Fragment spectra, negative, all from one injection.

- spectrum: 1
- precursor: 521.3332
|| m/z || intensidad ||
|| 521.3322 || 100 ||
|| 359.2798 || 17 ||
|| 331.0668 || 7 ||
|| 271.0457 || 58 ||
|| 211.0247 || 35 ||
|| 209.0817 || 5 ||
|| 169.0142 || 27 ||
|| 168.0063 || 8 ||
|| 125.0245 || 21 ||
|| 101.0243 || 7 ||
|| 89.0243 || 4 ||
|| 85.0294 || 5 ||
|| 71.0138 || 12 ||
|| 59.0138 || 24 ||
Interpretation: Mass differences fit C6H10O5 to 359.2798. C26H49O10-; most likely C26H50O10 as [M-H]-. No structure assigned. Confidence 0.98. Collision energy 27.5.

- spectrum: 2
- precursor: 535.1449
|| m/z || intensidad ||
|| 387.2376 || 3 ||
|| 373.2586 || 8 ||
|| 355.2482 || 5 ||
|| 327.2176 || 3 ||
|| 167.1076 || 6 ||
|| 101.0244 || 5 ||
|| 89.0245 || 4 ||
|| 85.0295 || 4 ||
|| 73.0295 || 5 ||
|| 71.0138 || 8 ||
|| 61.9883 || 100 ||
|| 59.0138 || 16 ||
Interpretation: By mass alone: 71.0138 C3H3O2-, 59.0138 C2H3O2-. Collision energy 27.5.

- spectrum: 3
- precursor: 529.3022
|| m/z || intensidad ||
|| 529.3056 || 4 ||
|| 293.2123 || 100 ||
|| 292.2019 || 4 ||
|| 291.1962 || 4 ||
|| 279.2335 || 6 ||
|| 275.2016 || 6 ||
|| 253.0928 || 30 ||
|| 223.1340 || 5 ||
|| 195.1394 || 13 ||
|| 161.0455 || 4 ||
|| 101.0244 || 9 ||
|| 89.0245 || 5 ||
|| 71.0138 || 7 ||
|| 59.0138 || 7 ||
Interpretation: Tentatively the lipid MGMG 18:3;O (C27H46O10, [M-H]-). Confidence 0.59. Collision energy 27.5.

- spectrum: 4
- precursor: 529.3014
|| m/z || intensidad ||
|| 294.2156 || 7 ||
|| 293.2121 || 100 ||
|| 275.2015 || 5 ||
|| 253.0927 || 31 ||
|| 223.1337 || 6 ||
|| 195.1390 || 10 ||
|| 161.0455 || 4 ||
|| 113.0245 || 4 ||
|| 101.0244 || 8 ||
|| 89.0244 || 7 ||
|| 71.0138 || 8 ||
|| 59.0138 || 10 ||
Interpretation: Tentatively the lipid MGMG 18:3;O (C27H46O10, [M-H]-). Confidence 0.59. Collision energy 27.5.

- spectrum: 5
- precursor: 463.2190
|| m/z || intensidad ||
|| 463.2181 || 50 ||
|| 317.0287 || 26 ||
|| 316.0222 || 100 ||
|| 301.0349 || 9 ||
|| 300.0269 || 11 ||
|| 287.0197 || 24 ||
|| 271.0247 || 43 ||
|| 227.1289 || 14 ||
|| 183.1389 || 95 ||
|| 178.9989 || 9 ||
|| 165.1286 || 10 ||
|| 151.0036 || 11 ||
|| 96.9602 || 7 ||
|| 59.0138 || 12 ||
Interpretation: Tentative composition C21H35O11-. Collision energy 27.5.

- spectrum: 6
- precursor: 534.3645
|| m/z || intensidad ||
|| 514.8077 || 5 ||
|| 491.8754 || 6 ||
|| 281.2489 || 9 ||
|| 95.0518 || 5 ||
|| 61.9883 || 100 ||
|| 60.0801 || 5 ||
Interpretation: Tentative formulas, best first: C27H52NO9- (58% of fragment height). Collision energy 27.5.

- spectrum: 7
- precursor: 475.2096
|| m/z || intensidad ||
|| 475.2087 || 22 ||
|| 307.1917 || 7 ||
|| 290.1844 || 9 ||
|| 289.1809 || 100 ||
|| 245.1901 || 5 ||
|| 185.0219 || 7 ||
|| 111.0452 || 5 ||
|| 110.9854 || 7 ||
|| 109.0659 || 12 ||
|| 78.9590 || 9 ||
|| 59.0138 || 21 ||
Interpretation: By mass alone: 111.0452 C6H7O2-, 109.0659 C7H9O-, 59.0138 C2H3O2-. Collision energy 27.5.

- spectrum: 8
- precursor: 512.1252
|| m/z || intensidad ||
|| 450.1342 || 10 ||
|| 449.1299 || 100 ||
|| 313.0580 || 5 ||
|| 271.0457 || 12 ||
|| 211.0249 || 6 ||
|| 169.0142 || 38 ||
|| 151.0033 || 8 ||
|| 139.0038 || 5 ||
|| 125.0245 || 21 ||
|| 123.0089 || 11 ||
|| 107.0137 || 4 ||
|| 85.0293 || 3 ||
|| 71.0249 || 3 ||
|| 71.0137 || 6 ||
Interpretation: By mass alone: 125.0245 C6H5O3-, 71.0137 C3H3O2-. Collision energy 27.5.

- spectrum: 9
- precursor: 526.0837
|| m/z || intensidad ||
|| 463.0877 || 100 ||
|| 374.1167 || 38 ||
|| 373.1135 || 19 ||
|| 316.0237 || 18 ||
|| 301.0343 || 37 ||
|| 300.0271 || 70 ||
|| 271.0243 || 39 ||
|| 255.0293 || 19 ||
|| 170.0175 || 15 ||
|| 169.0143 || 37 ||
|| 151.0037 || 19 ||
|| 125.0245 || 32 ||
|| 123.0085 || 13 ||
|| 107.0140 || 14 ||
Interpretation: By mass alone: 125.0245 C6H5O3-. Collision energy 27.5.

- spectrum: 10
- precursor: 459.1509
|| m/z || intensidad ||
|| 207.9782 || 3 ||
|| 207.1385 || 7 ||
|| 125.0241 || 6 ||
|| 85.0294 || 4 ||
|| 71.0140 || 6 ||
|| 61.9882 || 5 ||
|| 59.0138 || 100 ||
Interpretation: By mass alone: 125.0241 C6H5O3-, 71.0140 C3H3O2-, 59.0138 C2H3O2-. Collision energy 27.5.

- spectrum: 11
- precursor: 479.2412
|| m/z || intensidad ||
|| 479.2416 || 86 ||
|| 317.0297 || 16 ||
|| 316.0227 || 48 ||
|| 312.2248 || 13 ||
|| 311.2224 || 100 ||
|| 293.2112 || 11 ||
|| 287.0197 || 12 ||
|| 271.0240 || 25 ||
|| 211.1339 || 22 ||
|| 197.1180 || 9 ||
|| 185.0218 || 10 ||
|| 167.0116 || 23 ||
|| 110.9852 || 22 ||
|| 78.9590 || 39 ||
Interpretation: Tentative composition C22H40O9P-. Confidence 0.73. Collision energy 27.5.
Possible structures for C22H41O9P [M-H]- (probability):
  CCCCCC1OC1CC1OC1CCCCCCCC(=O)OCC(O)COP(=O)(O)OC (in silico), p=0.15
  none of these, p=0.85

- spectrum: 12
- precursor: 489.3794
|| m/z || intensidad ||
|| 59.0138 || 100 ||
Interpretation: Tentative composition C27H53O7-. Confidence 0.81. Collision energy 27.5.

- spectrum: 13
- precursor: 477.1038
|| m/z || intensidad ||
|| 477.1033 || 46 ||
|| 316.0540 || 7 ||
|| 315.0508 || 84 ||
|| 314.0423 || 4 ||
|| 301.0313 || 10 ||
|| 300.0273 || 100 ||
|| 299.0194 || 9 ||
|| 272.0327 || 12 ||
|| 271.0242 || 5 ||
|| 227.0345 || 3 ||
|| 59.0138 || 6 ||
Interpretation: Mass differences fit C6H10O5 to 315.0508. [M-H]- of C22H22O12; a weak lead is Neochilenin, COc1c(-c2ccc(OC3OC(CO)C(O)C(O)C3O)c(O)c2)oc2cc(O)cc(O)c2c1=O or something close to it. Likely class: Flavonoids. Confidence 0.52. Collision energy 27.5.

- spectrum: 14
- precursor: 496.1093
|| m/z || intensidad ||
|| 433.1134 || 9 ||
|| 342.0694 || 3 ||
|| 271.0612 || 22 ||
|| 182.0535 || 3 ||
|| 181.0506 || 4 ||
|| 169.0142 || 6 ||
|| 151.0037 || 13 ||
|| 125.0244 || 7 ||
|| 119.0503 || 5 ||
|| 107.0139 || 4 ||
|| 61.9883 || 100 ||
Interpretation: By mass alone: 125.0244 C6H5O3-. Collision energy 27.5.

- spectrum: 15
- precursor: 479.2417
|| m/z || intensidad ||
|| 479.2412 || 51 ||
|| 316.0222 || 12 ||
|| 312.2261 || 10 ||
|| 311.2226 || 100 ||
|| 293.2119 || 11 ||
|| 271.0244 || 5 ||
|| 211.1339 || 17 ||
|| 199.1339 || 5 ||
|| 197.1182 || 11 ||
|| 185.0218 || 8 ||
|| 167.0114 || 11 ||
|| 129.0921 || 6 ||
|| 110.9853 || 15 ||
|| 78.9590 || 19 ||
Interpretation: C22H40O9P-; most likely C22H41O9P as [M-H]-. No structure assigned. Confidence 0.72. Collision energy 27.5.
Possible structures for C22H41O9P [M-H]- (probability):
  CCCCCC1OC1CC1OC1CCCCCCCC(=O)OCC(O)COP(=O)(O)OC (in silico), p=0.15
  none of these, p=0.85

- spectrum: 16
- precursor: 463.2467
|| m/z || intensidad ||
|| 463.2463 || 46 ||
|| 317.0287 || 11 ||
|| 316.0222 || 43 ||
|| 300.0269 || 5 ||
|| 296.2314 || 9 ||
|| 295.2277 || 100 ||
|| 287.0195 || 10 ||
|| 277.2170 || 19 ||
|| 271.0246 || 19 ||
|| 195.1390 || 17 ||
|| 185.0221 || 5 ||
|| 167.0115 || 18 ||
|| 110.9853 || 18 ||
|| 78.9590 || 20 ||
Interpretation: C22H40O8P-; most likely C22H41O8P as [M-H]-. No structure assigned. Likely class: Glycerophospholipids. Confidence 0.80. Collision energy 27.5.
Possible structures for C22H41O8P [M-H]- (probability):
  CCCCCC1OC1CC=CCCCCCCCC(=O)OCC(O)COP(=O)(O)OC (in silico), p=0.17
  CCCCCC(O)C=CC=CCCCCCCCC(=O)OC(CO)COP(=O)(O)OC (in silico), p=0.03
  none of these, p=0.80

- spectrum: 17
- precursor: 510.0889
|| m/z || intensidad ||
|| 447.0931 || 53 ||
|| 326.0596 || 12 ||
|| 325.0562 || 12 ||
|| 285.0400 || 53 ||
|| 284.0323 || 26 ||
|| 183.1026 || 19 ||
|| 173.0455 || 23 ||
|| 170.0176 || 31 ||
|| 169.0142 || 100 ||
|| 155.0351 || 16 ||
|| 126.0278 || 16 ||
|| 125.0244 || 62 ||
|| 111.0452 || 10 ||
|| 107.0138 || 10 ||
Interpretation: By mass alone: 155.0351 C7H7O4-, 125.0244 C6H5O3-, 111.0452 C6H7O2-. Collision energy 27.5.

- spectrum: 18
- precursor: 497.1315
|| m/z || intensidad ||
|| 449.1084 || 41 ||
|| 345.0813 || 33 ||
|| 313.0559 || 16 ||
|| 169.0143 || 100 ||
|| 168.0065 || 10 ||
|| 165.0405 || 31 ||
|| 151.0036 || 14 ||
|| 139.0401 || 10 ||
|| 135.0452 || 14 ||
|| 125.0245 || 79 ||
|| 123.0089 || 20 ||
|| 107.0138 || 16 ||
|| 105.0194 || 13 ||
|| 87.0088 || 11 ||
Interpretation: [M-H]- of C22H26O13; a weak lead is COc1cc(OC2OC(COC(=O)c3cc(O)c(O)c(O)c3)C(O)C(O)C2O)cc(OC)c1OC or something close to it. Confidence 0.51. Collision energy 27.5.
Possible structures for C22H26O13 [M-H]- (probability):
  COc1cc(OC2OC(COC(=O)c3cc(O)c(O)c(O)c3)C(O)C(O)C2O)cc(OC)c1OC, p=0.45
  none of these, p=0.55

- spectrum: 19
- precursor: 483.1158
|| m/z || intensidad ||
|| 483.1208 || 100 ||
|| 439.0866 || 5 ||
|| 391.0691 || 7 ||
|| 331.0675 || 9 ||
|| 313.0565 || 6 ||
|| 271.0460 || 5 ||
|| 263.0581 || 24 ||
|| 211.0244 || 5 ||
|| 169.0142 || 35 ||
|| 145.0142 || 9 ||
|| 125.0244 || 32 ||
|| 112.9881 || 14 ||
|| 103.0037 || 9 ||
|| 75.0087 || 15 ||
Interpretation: By mass alone: 145.0142 C5H5O5-, 125.0244 C6H5O3-, 103.0037 C3H3O4-, 75.0087 C2H3O3-. Collision energy 27.5.

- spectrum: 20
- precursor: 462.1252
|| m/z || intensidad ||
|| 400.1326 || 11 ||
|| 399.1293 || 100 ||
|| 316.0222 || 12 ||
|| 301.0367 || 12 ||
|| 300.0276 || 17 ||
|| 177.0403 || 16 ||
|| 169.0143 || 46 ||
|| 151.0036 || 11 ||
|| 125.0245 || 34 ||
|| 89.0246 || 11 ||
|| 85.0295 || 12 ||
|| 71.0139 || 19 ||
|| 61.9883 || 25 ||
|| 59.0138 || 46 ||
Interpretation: Tentative composition C18H24NO13-. Confidence 0.78. Collision energy 27.5.

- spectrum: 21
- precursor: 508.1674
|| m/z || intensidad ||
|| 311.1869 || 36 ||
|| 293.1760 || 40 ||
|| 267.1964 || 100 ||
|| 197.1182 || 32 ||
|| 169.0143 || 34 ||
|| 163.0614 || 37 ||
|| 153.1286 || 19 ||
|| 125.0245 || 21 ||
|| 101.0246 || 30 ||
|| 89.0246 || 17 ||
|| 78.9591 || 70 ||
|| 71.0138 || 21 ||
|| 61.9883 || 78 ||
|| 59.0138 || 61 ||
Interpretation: By mass alone: 163.0614 C6H11O5-, 125.0245 C6H5O3-, 101.0246 C4H5O3-, 71.0138 C3H3O2-, 59.0138 C2H3O2-. Collision energy 27.5.

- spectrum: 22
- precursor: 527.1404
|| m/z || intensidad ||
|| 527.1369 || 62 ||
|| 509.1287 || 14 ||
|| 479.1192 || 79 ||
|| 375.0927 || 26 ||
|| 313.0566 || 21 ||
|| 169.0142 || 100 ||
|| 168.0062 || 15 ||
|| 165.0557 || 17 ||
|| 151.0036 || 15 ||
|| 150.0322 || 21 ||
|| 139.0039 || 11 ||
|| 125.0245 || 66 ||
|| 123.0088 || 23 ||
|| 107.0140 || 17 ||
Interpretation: By mass alone: 125.0245 C6H5O3-. Tentative formulas, best first: C28H23N4O5S- (100% of fragment height). Collision energy 27.5.

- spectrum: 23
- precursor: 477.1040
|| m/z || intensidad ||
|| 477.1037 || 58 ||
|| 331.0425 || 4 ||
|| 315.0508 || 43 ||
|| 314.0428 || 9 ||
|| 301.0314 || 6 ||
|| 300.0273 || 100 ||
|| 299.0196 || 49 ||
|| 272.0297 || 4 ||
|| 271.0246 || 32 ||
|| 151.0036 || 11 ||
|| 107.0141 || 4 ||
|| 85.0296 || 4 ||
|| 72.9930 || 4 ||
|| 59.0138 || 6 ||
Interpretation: Mass differences fit C6H10O5 to 315.0508. [M-H]- of C22H22O12; a weak lead is Neochilenin, COc1c(-c2ccc(OC3OC(CO)C(O)C(O)C3O)c(O)c2)oc2cc(O)cc(O)c2c1=O or something close to it. Likely class: Flavonoids. Confidence 0.52. Collision energy 27.5.

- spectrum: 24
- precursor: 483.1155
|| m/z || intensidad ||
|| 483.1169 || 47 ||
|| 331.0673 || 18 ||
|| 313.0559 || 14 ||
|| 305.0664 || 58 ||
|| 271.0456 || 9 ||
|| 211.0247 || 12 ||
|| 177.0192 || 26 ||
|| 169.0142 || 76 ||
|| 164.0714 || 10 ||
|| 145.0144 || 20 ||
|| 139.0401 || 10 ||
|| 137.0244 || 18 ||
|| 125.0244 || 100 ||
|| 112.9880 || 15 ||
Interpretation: Tentative composition C21H23O13-. Confidence 0.61. Collision energy 27.5.

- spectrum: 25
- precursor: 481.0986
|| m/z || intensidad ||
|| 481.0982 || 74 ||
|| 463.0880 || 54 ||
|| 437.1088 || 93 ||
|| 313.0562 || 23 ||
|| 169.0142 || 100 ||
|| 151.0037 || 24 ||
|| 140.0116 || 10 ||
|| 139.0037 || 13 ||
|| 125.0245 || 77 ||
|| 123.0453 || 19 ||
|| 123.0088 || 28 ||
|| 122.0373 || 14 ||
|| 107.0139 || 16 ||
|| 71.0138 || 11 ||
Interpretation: Mass differences fit H2O to 463.0880, CO2 to 437.1088. [M-H]- of C21H22O13; a weak lead is O=C(O)Cc1cc(OC2OC(COC(=O)c3cc(O)c(O)c(O)c3)C(O)C(O)C2O)ccc1O or something close to it. Confidence 0.51. Collision energy 27.5.
Possible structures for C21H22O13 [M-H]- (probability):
  O=C(O)Cc1cc(OC2OC(COC(=O)c3cc(O)c(O)c(O)c3)C(O)C(O)C2O)ccc1O, p=0.13
  none of these, p=0.87

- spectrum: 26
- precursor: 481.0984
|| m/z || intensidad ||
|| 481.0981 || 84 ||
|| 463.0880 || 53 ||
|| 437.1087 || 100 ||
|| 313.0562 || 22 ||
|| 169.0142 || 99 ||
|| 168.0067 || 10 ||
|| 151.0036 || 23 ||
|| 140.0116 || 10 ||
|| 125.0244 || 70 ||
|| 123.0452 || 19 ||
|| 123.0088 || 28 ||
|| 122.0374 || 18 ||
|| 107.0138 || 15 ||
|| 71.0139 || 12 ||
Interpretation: Mass differences fit H2O to 463.0880, CO2 to 437.1087. [M-H]- of C21H22O13; a weak lead is O=C(O)Cc1cc(OC2OC(COC(=O)c3cc(O)c(O)c(O)c3)C(O)C(O)C2O)ccc1O or something close to it. Confidence 0.51. Collision energy 27.5.
Possible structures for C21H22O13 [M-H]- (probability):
  O=C(O)Cc1cc(OC2OC(COC(=O)c3cc(O)c(O)c(O)c3)C(O)C(O)C2O)ccc1O, p=0.13
  none of these, p=0.87

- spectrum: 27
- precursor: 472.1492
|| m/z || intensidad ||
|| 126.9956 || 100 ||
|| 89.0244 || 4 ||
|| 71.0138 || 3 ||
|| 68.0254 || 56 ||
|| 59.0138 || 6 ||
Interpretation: By mass alone: 68.0254 C2H2N3-, 59.0138 C2H3O2-. Tentative formulas, best first: C20H27ClN3O8- (100% of fragment height). Collision energy 27.5.

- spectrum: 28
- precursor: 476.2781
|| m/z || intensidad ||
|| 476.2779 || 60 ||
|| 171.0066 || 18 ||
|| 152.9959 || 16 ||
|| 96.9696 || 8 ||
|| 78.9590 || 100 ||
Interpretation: [M-H]- of C23H44NO7P; probably GP-NAE 18:2, CCCCCC=CCC=CCCCCCCCC(=O)NCCOP(=O)(O)OCC(O)CO or a near isomer. Likely class: Glycerophospholipids. Confidence 0.78. Collision energy 27.5.
Possible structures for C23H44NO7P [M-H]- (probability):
  GP-NAE 18:2, CCCCCC=CCC=CCCCCCCCC(=O)NCCOP(=O)(O)OCC(O)CO, p=0.78
  none of these, p=0.22

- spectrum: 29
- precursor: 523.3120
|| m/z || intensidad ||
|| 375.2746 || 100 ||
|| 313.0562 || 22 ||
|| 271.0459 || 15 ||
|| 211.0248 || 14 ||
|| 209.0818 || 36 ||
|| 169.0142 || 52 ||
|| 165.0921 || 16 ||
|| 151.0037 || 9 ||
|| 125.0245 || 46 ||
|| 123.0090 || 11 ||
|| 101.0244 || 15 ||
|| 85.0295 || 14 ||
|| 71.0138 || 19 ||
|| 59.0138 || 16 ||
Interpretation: C25H47O11-; most likely C25H48O11 as [M-H]-. No structure assigned. Confidence 0.78. Collision energy 27.5.

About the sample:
Study organism: Calliandra haematocephala
Acquired on: Q Exactive
Study: Reference metabolome of Calliandra haematocephala, several tissues, redundant spectra removed
